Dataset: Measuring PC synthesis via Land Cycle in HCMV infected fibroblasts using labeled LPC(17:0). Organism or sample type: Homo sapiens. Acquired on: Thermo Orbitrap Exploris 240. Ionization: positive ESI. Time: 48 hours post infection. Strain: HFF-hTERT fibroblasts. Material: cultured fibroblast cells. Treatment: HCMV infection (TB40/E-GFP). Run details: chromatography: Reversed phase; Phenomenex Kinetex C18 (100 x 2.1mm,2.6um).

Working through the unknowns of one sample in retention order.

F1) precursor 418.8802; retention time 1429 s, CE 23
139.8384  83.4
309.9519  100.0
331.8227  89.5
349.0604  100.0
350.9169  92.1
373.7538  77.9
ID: Likely inorganic or metal-containing ion. (p = 0.65) The spectrum may be mixed.

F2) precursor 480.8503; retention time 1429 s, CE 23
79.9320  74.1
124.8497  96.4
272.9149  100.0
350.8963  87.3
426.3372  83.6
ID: Likely inorganic or metal-containing ion. (p = 0.65)

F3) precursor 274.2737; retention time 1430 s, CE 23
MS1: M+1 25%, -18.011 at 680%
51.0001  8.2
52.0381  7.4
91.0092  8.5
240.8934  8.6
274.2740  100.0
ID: Ion formula probably C16H36NO2+. A better scan would help confirm this.

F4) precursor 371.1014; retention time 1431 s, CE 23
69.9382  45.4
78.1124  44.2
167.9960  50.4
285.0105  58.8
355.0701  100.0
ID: Likely siloxane background ion. A better scan would help confirm this. (p = 0.93)

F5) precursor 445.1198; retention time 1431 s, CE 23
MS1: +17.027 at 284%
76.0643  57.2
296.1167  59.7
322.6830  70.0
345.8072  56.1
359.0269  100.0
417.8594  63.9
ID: Likely siloxane background ion. A better scan would help confirm this. (p = 0.93)

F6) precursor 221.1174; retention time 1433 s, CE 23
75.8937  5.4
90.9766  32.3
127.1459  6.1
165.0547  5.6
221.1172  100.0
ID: Ion formula probably C13H17O3+. May be an in-source fragment. The spectrum may be mixed.

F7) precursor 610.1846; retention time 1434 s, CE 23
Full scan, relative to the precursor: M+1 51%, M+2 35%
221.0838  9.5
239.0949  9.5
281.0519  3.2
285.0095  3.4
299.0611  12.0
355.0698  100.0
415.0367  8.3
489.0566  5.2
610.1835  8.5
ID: Likely siloxane background ion. (p = 0.95)

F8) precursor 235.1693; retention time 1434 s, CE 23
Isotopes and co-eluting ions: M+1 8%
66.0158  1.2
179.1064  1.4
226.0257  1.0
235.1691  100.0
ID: Ion formula probably C15H23O2+.

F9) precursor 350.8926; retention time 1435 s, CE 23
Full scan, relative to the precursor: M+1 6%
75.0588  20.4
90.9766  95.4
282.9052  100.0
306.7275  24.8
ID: Likely inorganic or metal-containing ion. (p = 0.65)

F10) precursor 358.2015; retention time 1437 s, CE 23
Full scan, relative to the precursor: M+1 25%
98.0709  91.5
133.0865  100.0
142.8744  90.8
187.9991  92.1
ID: Ion formula probably C21H28NO4+.

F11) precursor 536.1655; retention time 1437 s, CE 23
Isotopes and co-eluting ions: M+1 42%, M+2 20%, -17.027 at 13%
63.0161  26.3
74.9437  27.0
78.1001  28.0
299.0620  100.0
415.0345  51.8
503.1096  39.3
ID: Likely siloxane background ion. (p = 0.95)

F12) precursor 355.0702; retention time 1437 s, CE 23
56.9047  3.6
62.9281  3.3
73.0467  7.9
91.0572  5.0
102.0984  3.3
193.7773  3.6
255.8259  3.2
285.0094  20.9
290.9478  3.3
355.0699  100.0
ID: Likely siloxane background ion. (p = 0.95)

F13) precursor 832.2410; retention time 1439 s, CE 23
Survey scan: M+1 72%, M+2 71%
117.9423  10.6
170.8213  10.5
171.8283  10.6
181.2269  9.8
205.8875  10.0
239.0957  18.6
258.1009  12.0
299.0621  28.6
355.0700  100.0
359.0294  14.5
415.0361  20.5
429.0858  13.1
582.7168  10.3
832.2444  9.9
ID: Likely siloxane background ion. A better scan would help confirm this. (p = 0.93)

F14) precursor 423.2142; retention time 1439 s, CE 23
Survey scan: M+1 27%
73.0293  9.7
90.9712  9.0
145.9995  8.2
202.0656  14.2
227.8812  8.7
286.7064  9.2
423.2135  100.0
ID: Ion formula probably C24H32NaO5+. Another ion of the same compound would help confirm this.

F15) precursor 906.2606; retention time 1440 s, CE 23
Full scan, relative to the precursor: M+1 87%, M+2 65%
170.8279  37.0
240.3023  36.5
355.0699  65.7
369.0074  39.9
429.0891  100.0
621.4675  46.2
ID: Likely siloxane background ion. A better scan would help confirm this. (p = 0.93)

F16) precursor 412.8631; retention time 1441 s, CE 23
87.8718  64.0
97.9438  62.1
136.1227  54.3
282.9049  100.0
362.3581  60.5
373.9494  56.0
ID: Likely inorganic or metal-containing ion. (p = 0.65)

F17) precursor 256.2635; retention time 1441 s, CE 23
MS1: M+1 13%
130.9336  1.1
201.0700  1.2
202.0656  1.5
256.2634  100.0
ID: Ion formula probably C16H34NO+.

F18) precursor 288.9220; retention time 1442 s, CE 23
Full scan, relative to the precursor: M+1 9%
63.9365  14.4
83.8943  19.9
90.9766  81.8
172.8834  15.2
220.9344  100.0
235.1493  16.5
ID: Likely inorganic or metal-containing ion. (p = 0.65)

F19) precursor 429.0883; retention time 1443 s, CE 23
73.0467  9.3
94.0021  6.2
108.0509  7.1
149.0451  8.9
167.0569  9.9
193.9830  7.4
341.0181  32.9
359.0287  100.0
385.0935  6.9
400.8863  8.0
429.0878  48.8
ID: Likely siloxane background ion. (p = 0.95) The spectrum may be mixed.
